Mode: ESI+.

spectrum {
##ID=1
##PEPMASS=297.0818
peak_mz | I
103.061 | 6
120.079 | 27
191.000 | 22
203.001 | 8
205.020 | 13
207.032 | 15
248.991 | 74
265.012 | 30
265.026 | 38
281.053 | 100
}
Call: Reads as siloxane background ion. Confidence 0.95. Retention 355 s.

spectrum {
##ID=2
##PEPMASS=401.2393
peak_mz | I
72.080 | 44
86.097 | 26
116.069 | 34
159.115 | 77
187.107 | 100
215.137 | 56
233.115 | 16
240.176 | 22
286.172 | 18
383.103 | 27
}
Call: Ion formula probably C18H33N4O6+. The call may need more than this one scan. Retention 354 s.

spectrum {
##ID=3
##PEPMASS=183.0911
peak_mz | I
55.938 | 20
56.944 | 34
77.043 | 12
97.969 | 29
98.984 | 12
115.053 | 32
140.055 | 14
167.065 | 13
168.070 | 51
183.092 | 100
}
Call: The ion is C12H11N2+. A better scan would help confirm this. Retention 354 s.

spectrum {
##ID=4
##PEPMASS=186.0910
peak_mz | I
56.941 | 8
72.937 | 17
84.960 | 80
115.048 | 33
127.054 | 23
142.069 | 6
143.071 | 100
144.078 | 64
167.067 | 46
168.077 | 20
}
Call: Ion formula probably C12H12NO+. Much of the strong signal is not assigned to this ion. Retention 363 s.

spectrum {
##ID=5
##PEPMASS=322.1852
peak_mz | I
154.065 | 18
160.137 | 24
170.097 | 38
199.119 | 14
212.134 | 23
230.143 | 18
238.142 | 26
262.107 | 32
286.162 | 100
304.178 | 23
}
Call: Ion formula probably C14H28NO7+. Retention 355 s.

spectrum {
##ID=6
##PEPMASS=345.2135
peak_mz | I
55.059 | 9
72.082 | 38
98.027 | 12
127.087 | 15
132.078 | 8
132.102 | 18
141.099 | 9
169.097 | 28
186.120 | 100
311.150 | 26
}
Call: Ion formula probably C15H29N4O5+. Much of the strong signal is not assigned to this ion. Retention 351 s.

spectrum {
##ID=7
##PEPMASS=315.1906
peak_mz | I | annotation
70.067 | 23 | 
84.082 | 12 | C5H10N+
98.065 | 9 | 
109.064 | 11 | C7H9O+
126.091 | 37 | C7H12NO+ (loss of C8H15NO4)
142.091 | 7 | 
144.103 | 51 | C7H14NO2+ (loss of C8H13NO3)
154.092 | 6 | 
223.142 | 12 | 
297.182 | 100 | C15H25N2O4+ (loss of H2O)
}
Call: Likely formula C15H26N2O5 ([M+H]+, ion C15H27N2O5+). Confidence 0.72. Retention 364 s.

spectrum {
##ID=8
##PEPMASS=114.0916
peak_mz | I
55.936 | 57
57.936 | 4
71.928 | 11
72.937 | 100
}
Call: Ion formula probably C6H12NO+. This ion alone may not settle the call. Much of the strong signal is not assigned to this ion. Retention 353 s.

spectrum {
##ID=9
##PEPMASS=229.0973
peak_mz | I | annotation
115.056 | 27 | C9H7+ (loss of C4H6N2O2)
140.049 | 5 | C10H6N+ (loss of C3H7NO2)
142.065 | 8 | C10H8N+ (loss of C3H5NO2)
154.066 | 5 | C11H8N+ (loss of C2H5NO2)
167.062 | 6 | C11H7N2+ (loss of C2H6O2)
168.069 | 14 | C11H8N2+•
181.076 | 4 | C12H9N2+ (loss of CH4O2)
182.083 | 9 | 
183.092 | 100 | C12H11N2+ (loss of CH2O2)
229.095 | 16 | precursor
}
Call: Likely CC1=NC(C(=O)O)Cc2c1[nH]c1ccccc21 (C13H12N2O2, [M+H]+). Confidence 0.71. Retention 351 s.
Candidates for C13H12N2O2 [M+H]+, with the chance of each: 0.71 CC1=NC(C(=O)O)Cc2c1[nH]c1ccccc21; 0.29 something else

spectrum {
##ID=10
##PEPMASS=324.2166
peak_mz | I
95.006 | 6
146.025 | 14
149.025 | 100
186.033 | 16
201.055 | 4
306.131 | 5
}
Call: The ion is C18H30NO4+. Retention 358 s.

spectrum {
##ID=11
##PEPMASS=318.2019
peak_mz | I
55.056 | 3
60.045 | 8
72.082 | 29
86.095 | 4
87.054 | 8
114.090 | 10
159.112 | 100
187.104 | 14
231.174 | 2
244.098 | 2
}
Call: The ion is C14H28N3O5+. A better scan would help confirm this. Retention 358 s.

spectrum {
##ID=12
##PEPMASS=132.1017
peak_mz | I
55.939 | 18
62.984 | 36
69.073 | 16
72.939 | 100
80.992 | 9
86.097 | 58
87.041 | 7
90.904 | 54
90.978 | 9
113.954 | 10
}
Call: The ion is C6H14NO2+. Much of the strong signal is not assigned to this ion. Retention 355 s.

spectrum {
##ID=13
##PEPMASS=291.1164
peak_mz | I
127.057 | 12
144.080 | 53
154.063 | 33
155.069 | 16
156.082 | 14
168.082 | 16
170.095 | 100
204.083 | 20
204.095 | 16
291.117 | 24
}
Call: Small ions: 156.082 C11H10N+, 144.080 C10H10N+. No formula scored well. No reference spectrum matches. Retention 355 s.

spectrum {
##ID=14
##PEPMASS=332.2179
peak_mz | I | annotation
72.082 | 18 | C4H10N+
74.061 | 7 | C3H8NO+
101.071 | 9 | C4H9N2O+
110.099 | 5 | 
128.108 | 18 | C7H14NO+
129.103 | 7 | C6H13N2O+
155.118 | 5 | C8H15N2O+ (loss of C7H15NO4)
173.128 | 100 | C8H17N2O2+ (loss of C7H13NO3)
201.122 | 13 | 
314.131 | 4 | 
}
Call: Likely formula C15H29N3O5 ([M+H]+, ion C15H30N3O5+). Confidence 0.98. Retention 354 s.
Candidates for C15H29N3O5 [M+H]+, with the chance of each: 0.21 Thr-Val-Leu, CC(C)CC(NC(=O)C(NC(=O)C(N)C(C)O)C(C)C)C(=O)O; 0.09 Thr-Val-Ile, CCC(C)C(NC(=O)C(NC(=O)C(N)C(C)O)C(C)C)C(=O)O; 0.70 something else

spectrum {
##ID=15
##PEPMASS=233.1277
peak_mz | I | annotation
77.040 | 49 | C6H5+ (loss of C7H12N2O2)
103.054 | 51 | C8H7+ (loss of C5H10N2O2)
128.057 | 54 | 
143.071 | 50 | 
144.079 | 100 | 
154.064 | 44 | 
156.081 | 65 | C11H10N+ (loss of C2H7NO2)
167.075 | 55 | 
168.082 | 60 | C12H10N+ (loss of CH7NO2)
186.092 | 71 | C12H12NO+ (loss of CH5NO)
}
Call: The ion is C13H17N2O2+. Confidence 1.00. Retention 357 s.

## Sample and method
Source given for the study: vinegar
Instrument: Agilent 5977B,  TripleTOF5600
Material: commercial vinegar
Project: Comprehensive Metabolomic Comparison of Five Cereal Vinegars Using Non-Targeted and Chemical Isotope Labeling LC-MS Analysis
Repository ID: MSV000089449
